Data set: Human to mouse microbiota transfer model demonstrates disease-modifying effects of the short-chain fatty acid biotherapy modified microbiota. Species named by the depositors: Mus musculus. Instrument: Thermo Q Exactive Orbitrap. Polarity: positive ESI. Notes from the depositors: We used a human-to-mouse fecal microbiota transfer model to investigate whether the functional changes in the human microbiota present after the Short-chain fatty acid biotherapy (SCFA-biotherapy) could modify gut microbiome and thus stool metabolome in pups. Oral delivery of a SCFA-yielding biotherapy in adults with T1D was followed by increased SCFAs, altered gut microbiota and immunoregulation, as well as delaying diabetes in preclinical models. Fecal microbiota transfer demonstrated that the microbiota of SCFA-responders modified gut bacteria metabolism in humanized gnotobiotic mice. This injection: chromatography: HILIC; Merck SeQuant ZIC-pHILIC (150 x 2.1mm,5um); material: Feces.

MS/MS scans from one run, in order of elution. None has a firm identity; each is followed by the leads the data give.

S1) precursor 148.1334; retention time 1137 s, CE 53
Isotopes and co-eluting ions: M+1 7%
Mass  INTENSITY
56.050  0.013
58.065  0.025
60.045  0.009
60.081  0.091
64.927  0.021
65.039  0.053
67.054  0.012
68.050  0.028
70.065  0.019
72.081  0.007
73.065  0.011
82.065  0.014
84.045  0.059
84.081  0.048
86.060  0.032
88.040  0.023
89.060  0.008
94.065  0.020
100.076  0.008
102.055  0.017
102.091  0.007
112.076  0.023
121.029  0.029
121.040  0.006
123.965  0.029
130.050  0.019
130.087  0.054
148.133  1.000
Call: Ion formula probably C7H18NO2+. Estimated probability 0.78.
Assigned peaks: m/z 56.050 C3H6N+ (C4H12O2 lost) | m/z 58.065 C3H8N+ (C4H10O2 lost) | m/z 60.045 C2H6NO+ (C5H12O lost) | m/z 60.081 C3H10N+ (C4H8O2 lost) | m/z 65.039 C5H5+ (C2H13NO2 lost) | m/z 67.054 C5H7+ (C2H11NO2 lost) | m/z 68.050 C4H6N+ (C3H12O2 lost) | m/z 70.065 C4H8N+ (C3H10O2 lost) | m/z 72.081 C4H10N+ (C3H8O2 lost) | m/z 73.065 C4H9O+ (C3H9NO lost) | m/z 82.065 C5H8N+ (C2H10O2 lost) | m/z 84.081 C5H10N+ (C2H8O2 lost) | m/z 86.060 C4H8NO+ (C3H10O lost) | m/z 100.076 C5H10NO+ (C2H8O lost) | m/z 102.091 C5H12NO+ (C2H6O lost) | m/z 148.133 C7H18NO2+ precursor

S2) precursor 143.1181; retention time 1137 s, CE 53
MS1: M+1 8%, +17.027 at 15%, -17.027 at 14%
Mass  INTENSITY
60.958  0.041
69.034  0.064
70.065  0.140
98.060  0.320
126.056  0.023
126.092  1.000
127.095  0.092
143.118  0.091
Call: [M+H]+ of C7H14N2O, probably 1-(3-aminopropyl)pyrrolidin-2-one, NCCCN1CCCC1=O. Likely class: Pyrrolidines. Estimated probability 0.76.
Assigned peaks: m/z 69.034 C4H5O+ (C3H10N2 lost) | m/z 70.065 C4H8N+ pyrrolinium (proline/pyrrolidine immonium) | m/z 98.060 C5H8NO+ (C2H7N lost) | m/z 126.092 C7H12NO+ (NH3 lost) | m/z 143.118 C7H15N2O+ precursor
Possible structures for C7H14N2O [M+H]+ (probability): 1-(3-aminopropyl)pyrrolidin-2-one, NCCCN1CCCC1=O (0.76) | none of these (0.24)

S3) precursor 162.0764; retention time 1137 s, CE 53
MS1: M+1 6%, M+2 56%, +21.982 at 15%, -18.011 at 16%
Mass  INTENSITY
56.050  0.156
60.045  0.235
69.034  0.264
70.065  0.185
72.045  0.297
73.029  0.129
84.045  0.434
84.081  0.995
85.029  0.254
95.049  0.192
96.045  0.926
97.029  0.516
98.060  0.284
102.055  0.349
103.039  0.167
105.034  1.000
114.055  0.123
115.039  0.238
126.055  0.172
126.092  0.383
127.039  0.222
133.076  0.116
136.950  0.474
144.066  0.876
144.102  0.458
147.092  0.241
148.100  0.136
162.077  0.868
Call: The ion is C6H12NO4+. Estimated probability 1.00.
Assigned peaks: m/z 56.050 C3H6N+ | m/z 60.045 C2H6NO+ | m/z 69.034 C4H5O+ (C2H7NO3 lost) | m/z 70.065 C4H8N+ (C2H4O4 lost) | m/z 72.045 C3H6NO+ (C3H6O3 lost) | m/z 73.029 C3H5O2+ (C3H7NO2 lost) | m/z 84.045 C4H6NO+ (C2H6O3 lost) | m/z 84.081 C5H10N+ (CH2O4 lost) | m/z 85.029 C4H5O2+ (C2H7NO2 lost) | m/z 96.045 C5H6NO+ (CH6O3 lost) | m/z 97.029 C5H5O2+ (CH7NO2 lost) | m/z 98.060 C5H8NO+ (CH2O2 + H2O lost) | m/z 102.055 C4H8NO2+ (C2H4O2 lost) | m/z 103.039 C4H7O3+ (C2H5NO lost) | m/z 114.055 C5H8NO2+ (CH4O2 lost) | m/z 115.039 C5H7O3+ (CH5NO lost) | m/z 126.055 C6H8NO2+ (2 H2O lost) | m/z 127.039 C6H7O3+ (H2O + NH3 lost) | m/z 144.066 C6H10NO3+ (H2O lost) | m/z 162.077 C6H12NO4+ precursor

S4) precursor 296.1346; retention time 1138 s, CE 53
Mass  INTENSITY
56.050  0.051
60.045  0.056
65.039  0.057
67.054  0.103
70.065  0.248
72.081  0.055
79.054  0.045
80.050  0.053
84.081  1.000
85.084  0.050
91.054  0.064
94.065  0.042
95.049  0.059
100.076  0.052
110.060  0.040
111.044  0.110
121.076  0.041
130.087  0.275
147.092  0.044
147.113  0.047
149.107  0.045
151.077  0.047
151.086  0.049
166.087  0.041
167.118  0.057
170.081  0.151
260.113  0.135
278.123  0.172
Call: Ion formula probably C11H22NO8+. Estimated probability 0.57. The spectrum may be mixed.
Assigned peaks: m/z 56.050 C3H6N+ | m/z 60.045 C2H6NO+ | m/z 65.039 C5H5+ | m/z 67.054 C5H7+ | m/z 70.065 C4H8N+ | m/z 72.081 C4H10N+ | m/z 79.054 C6H7+ | m/z 80.050 C5H6N+ | m/z 84.081 C5H10N+ | m/z 91.054 C7H7+ | m/z 94.065 C6H8N+ | m/z 95.049 C6H7O+ | m/z 100.076 C5H10NO+ | m/z 110.060 C6H8NO+ | m/z 111.044 C6H7O2+ | m/z 130.087 C6H12NO2+ | m/z 166.087 C9H12NO2+ | m/z 170.081 C8H12NO3+ | m/z 260.113 C11H18NO6+ (2 H2O lost) | m/z 278.123 C11H20NO7+ (H2O lost)

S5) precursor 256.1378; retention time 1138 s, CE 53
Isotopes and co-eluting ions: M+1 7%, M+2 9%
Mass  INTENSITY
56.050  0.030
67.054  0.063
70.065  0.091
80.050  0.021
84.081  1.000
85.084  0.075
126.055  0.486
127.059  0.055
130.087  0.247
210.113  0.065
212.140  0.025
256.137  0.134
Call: The ion is C12H19N2O4+. Likely class: Carboxylic acids and derivatives. The selected precursor is its M+1 isotope peak. Estimated probability 0.98.

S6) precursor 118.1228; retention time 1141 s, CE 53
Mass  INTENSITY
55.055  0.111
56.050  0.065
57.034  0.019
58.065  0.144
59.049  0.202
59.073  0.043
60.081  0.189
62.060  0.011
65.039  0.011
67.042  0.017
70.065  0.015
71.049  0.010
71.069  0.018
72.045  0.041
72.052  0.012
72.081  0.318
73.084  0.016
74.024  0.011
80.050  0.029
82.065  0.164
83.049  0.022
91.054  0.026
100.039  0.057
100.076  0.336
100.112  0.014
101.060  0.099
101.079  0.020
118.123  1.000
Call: The ion is C6H16NO+. Likely class: Organonitrogen compounds. Estimated probability 1.00. The spectrum may be mixed.
Assigned peaks: m/z 55.055 C4H7+ (C2H9NO lost) | m/z 56.050 C3H6N+ (C3H10O lost) | m/z 57.034 C3H5O+ (C3H11N lost) | m/z 58.065 C3H8N+ (C3H8O lost) | m/z 59.049 C3H7O+ (C3H9N lost) | m/z 60.081 C3H10N+ (C3H6O lost) | m/z 70.065 C4H8N+ (C2H8O lost) | m/z 72.081 C4H10N+ (C2H6O lost) | m/z 100.112 C6H14N+ (H2O lost) | m/z 118.123 C6H16NO+ precursor
Possible structures for C6H16NO [M]+ (probability): 2-methylcholine, CC(O)C[N+](C)(C)C (0.30) | none of these (0.70)

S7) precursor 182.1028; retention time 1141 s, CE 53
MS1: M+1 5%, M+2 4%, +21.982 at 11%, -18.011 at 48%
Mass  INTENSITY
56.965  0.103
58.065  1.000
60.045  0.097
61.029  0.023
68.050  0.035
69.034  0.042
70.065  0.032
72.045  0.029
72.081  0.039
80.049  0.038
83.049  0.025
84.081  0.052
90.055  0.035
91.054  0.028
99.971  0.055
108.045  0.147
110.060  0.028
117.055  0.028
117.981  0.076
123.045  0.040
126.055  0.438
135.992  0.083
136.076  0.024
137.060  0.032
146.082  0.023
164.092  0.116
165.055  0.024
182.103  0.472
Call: [M+H]+ of C6H15NO5; best candidate, uncertain: Glucamine, NCC(O)C(O)C(O)C(O)CO. Estimated probability 0.67.
Assigned peaks: m/z 58.065 C3H8N+ | m/z 60.045 C2H6NO+ | m/z 69.034 C4H5O+ | m/z 84.081 C5H10N+ (CH6O5 lost) | m/z 164.092 C6H14NO4+ (H2O lost) | m/z 182.103 C6H16NO5+ precursor
Possible structures for C6H15NO5 [M+H]+ (probability): Glucamine, NCC(O)C(O)C(O)C(O)CO (0.67) | 2-amino-2-deoxy-mannitol, NC(CO)C(O)C(O)C(O)CO (0.09) | 4-aminohexane-1,2,3,5,6-pentol, NC(C(O)CO)C(O)C(O)CO (0.05) | none of these (0.19)

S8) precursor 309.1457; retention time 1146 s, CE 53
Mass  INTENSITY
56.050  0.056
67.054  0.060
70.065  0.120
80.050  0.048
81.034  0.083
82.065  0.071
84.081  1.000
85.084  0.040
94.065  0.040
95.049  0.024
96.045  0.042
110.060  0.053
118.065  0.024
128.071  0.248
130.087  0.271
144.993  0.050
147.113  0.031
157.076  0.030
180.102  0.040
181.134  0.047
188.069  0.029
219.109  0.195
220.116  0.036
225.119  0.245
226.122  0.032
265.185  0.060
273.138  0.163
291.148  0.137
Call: By mass alone: 130.087 C6H12NO2+, 128.071 C6H10NO2+, 110.060 C6H8NO+, 84.081 C5H10N+, 82.065 C5H8N+, 81.034 C5H5O+, 70.065 C4H8N+, 67.054 C5H7+, 56.050 C3H6N+. Often a marker: 84.081 (lysine or pipecolate immonium); isomers are possible. The spectrum may be mixed.
